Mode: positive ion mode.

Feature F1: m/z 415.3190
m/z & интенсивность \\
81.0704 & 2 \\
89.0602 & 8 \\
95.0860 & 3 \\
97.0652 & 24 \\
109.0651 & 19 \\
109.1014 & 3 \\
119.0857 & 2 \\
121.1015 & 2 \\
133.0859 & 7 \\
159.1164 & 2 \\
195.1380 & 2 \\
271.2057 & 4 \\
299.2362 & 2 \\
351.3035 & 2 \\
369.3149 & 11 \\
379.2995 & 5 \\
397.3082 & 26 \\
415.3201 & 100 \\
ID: Fragments with one fitting formula: 159.1164 C12H15+, 133.0859 C6H13O3+, 121.1015 C9H13+, 119.0857 C9H11+, 109.1014 C8H13+, 109.0651 C7H9O+, 97.0652 C6H9O+, 95.0860 C7H11+, 89.0602 C4H9O2+, 81.0704 C6H9+. Possible markers: 133.0859 (polyethylene glycol unit), 89.0602 (polyethylene glycol unit). No confident formula. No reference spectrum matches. Eluted at 7.8 min.

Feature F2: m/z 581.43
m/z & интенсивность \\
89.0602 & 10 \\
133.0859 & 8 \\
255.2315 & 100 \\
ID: Fragments with one fitting formula: 133.0859 C6H13O3+, 89.0602 C4H9O2+. No confident formula. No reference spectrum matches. Eluted at 7.8 min.

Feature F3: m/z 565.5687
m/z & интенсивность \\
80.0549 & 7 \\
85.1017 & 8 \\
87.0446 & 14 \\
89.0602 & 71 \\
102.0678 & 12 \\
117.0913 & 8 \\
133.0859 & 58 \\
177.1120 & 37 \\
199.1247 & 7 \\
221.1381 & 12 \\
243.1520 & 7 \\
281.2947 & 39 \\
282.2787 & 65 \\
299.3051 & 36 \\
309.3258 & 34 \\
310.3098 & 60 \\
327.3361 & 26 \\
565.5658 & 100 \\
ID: Fragments with one fitting formula: 133.0859 C6H13O3+, 117.0913 C6H13O2+, 89.0602 C4H9O2+, 87.0446 C4H7O2+, 85.1017 C6H13+. Possible markers: 133.0859 (polyethylene glycol unit), 89.0602 (polyethylene glycol unit). No confident formula. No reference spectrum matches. Eluted at 7.9 min.

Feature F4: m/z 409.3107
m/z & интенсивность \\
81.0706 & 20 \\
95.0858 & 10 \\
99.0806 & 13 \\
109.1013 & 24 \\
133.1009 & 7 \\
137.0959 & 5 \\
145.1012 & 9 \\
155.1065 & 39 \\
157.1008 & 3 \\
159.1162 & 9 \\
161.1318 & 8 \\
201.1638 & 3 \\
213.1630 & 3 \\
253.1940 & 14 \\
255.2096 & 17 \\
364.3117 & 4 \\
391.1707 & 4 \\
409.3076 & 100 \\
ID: Fragments with one fitting formula: 161.1318 C12H17+, 159.1162 C12H15+, 157.1008 C12H13+, 155.1065 C9H15O2+, 145.1012 C11H13+, 137.0959 C9H13O+, 133.1009 C10H13+, 109.1013 C8H13+, 99.0806 C6H11O+, 95.0858 C7H11+, 81.0706 C6H9+. No confident formula. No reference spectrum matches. Eluted at 8.0 min.

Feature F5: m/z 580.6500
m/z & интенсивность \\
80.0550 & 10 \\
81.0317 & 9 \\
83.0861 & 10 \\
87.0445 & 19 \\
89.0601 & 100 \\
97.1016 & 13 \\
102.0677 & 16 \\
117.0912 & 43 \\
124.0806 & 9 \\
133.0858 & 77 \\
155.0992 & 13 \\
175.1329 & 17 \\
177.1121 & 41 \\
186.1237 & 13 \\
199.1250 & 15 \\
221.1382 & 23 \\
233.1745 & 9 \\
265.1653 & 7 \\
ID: Fragments with one fitting formula: 133.0858 C6H13O3+, 117.0912 C6H13O2+, 97.1016 C7H13+, 89.0601 C4H9O2+, 87.0445 C4H7O2+, 83.0861 C6H11+. Possible markers: 133.0858 (polyethylene glycol unit), 89.0601 (polyethylene glycol unit). No confident formula. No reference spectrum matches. Eluted at 8.0 min.

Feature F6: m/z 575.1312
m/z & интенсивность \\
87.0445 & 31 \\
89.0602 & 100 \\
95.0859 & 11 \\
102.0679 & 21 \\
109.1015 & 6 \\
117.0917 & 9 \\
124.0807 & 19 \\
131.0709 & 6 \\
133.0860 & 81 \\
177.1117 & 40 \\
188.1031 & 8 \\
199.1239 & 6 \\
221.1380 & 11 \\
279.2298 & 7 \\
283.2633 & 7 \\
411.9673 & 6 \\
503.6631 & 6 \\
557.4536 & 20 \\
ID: Fragments with one fitting formula: 133.0860 C6H13O3+, 131.0709 C6H11O3+, 117.0917 C6H13O2+, 109.1015 C8H13+, 95.0859 C7H11+, 89.0602 C4H9O2+, 87.0445 C4H7O2+. Possible markers: 133.0860 (polyethylene glycol unit), 89.0602 (polyethylene glycol unit). No confident formula. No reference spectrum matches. Eluted at 8.0 min.

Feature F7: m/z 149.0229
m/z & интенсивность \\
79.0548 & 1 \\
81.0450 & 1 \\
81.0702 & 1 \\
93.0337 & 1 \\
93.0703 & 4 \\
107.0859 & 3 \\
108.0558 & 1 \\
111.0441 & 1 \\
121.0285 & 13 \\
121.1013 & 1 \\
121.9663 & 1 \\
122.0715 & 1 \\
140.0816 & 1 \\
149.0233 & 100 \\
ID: Fragments with one fitting formula: 93.0337 C6H5O+. No confident formula. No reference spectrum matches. Eluted at 8.0 min.

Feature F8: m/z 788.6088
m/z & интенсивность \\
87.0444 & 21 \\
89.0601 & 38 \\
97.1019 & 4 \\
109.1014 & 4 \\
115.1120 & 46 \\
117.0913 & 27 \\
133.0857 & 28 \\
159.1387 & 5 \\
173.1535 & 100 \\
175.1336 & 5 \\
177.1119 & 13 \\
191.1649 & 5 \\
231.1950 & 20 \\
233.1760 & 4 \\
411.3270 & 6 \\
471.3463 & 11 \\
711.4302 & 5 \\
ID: Fragments with one fitting formula: 173.1535 C10H21O2+, 133.0857 C6H13O3+, 117.0913 C6H13O2+, 115.1120 C7H15O+, 89.0601 C4H9O2+, 87.0444 C4H7O2+. Possible markers: 133.0857 (polyethylene glycol unit), 89.0601 (polyethylene glycol unit). No confident formula. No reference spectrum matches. Eluted at 8.1 min.

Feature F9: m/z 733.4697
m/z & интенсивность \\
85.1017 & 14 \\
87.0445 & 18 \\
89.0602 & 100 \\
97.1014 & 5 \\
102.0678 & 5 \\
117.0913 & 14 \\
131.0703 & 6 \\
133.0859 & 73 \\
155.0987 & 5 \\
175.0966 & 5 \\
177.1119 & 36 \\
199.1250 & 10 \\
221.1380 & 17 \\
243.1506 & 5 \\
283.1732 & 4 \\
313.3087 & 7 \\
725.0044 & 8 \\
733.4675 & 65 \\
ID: Fragments with one fitting formula: 133.0859 C6H13O3+, 131.0703 C6H11O3+, 117.0913 C6H13O2+, 89.0602 C4H9O2+, 87.0445 C4H7O2+, 85.1017 C6H13+. Possible markers: 133.0859 (polyethylene glycol unit), 89.0602 (polyethylene glycol unit). No confident formula. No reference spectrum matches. Eluted at 8.2 min.

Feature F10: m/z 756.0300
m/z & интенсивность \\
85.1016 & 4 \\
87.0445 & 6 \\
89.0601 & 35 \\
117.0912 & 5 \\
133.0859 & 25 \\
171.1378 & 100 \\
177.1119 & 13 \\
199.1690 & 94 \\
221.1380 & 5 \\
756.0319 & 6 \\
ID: Fragments with one fitting formula: 133.0859 C6H13O3+, 117.0912 C6H13O2+, 89.0601 C4H9O2+, 87.0445 C4H7O2+. Possible markers: 133.0859 (polyethylene glycol unit), 89.0601 (polyethylene glycol unit). No confident formula. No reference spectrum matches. Eluted at 8.2 min.

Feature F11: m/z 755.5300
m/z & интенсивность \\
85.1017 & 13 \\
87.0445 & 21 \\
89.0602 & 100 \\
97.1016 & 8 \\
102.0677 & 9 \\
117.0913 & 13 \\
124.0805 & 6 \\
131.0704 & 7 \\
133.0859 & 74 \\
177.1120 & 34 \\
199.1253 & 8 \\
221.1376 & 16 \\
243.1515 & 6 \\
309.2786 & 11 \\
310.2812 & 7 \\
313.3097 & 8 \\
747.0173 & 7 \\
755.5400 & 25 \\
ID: Fragments with one fitting formula: 133.0859 C6H13O3+, 131.0704 C6H11O3+, 117.0913 C6H13O2+, 97.1016 C7H13+, 89.0602 C4H9O2+, 87.0445 C4H7O2+, 85.1017 C6H13+. Possible markers: 133.0859 (polyethylene glycol unit), 89.0602 (polyethylene glycol unit). No confident formula. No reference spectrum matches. Eluted at 8.3 min.

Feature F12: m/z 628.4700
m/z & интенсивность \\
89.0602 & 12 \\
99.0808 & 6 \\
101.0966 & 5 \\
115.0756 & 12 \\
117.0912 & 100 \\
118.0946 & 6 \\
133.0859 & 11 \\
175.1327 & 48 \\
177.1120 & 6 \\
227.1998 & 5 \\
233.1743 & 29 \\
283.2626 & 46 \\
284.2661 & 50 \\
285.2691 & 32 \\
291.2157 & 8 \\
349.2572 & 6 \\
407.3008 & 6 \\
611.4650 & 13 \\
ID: Fragments with one fitting formula: 133.0859 C6H13O3+, 117.0912 C6H13O2+, 115.0756 C6H11O2+, 101.0966 C6H13O+, 99.0808 C6H11O+, 89.0602 C4H9O2+. No confident formula. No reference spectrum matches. Eluted at 8.3 min.

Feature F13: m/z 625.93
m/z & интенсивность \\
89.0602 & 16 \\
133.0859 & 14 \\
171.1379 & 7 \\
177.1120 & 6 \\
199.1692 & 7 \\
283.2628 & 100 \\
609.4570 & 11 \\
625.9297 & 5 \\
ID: Fragments with one fitting formula: 171.1379 C10H19O2+, 133.0859 C6H13O3+, 89.0602 C4H9O2+. Possible markers: 89.0602 (polyethylene glycol unit). No confident formula. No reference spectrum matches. Eluted at 8.3 min.

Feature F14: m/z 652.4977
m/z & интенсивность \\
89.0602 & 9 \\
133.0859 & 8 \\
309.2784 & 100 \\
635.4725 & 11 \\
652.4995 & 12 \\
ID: Fragments with one fitting formula: 133.0859 C6H13O3+, 89.0602 C4H9O2+. No confident formula. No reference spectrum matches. Eluted at 8.4 min.

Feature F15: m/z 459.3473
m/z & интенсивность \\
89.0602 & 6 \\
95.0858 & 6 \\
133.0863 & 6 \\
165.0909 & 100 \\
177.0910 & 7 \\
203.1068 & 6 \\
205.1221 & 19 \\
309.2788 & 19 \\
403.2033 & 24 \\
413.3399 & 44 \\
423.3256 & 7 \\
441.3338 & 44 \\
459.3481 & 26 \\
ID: Fragments with one fitting formula: 133.0863 C6H13O3+, 95.0858 C7H11+, 89.0602 C4H9O2+. No confident formula. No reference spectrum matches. Eluted at 8.4 min.

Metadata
Species: Homo sapiens
Instrument: Q Exactive
Run details: material: feces; method: Q Exactive
Title: AMG SeedGrant
